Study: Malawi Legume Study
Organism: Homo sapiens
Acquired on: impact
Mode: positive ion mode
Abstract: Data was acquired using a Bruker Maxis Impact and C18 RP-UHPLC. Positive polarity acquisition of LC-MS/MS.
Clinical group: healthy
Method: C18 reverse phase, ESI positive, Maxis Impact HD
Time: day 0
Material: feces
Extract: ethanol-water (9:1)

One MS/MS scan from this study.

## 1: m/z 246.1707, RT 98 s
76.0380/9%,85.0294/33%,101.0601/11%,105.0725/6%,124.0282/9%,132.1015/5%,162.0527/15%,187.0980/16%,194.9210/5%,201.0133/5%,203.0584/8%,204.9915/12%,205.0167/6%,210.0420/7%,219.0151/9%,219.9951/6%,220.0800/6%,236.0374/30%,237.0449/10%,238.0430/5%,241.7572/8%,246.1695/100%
Neutral losses: C3H9N to 187.0980. Fragments with one fitting formula: 101.0601 C5H9O2+.
